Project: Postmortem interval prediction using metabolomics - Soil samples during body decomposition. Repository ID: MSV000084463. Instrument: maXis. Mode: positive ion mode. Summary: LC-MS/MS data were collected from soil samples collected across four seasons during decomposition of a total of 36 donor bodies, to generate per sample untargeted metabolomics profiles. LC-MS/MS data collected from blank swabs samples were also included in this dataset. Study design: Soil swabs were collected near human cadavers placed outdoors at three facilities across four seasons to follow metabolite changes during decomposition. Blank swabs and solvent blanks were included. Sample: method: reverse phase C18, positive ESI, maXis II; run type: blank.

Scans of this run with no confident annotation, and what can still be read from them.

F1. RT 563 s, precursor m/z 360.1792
moz 163.077; intensity 100; ion C10H11O2+
moz 283.223; intensity 24
moz 208.916; intensity 18
moz 164.082; intensity 17
moz 190.905; intensity 15
moz 164.003; intensity 15
moz 273.149; intensity 15; ion C17H21O3+
moz 326.235; intensity 11
moz 343.157; intensity 8; ion C20H23O5+
What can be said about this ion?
[M+NH4]+ of C20H22O5; a weak lead is Di(propylene glycol) dibenzoate, CC(COCC(C)OC(=O)c1ccccc1)OC(=O)c1ccccc1 or something close to it. This scan alone may not settle the call. Confidence 0.60.
Structure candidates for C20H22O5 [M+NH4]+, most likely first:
- Di(propylene glycol) dibenzoate, CC(COCC(C)OC(=O)c1ccccc1)OC(=O)c1ccccc1 26%
- 2-(2-benzoyloxypropoxy)propyl benzoate, CC(COC(=O)c1ccccc1)OCC(C)OC(=O)c1ccccc1 9%
- 2-(1-benzoyloxypropan-2-yloxy)propyl benzoate, CC(COC(=O)c1ccccc1)OC(C)COC(=O)c1ccccc1 8%
- 3-(3-benzoyloxypropoxy)propyl benzoate, O=C(OCCCOCCCOC(=O)c1ccccc1)c1ccccc1 6%
- something else 51%

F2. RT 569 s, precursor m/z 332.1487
moz 149.058; intensity 100; ion C9H9O2+
moz 105.025; intensity 30
moz 150.048; intensity 27
moz 85.100; intensity 21; ion C6H13+
moz 316.112; intensity 19
moz 124.085; intensity 19
moz 149.031; intensity 18
moz 150.131; intensity 7
moz 274.109; intensity 5; ion C15H16NO4+
Identity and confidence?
Best ion formula, uncertain: C18H22NO5+. This scan alone may not settle the call. Confidence 0.75.
Structure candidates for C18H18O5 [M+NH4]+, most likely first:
- Diethylene glycol dibenzoate, O=C(OCCOCCOC(=O)c1ccccc1)c1ccccc1 24%
- something else 76%

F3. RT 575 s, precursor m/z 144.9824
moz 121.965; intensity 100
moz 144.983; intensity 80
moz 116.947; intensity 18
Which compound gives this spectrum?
Best ion formula, uncertain: C5H2N2NaS+. This scan alone may not settle the call. Some main peaks are unassigned, so the spectrum may be mixed.

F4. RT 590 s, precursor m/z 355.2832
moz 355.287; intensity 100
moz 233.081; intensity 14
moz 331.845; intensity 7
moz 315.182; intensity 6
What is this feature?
Best ion formula, uncertain: C21H39O4+.

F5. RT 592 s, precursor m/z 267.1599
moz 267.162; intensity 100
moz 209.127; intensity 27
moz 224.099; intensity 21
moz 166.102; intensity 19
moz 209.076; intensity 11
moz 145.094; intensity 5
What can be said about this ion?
Best ion formula, uncertain: C15H23O4+. This scan alone may not settle the call.

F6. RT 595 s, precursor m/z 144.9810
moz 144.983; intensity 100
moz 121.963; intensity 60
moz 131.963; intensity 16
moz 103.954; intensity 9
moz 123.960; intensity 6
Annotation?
Likely inorganic or metal-containing ion. Confidence 0.80.
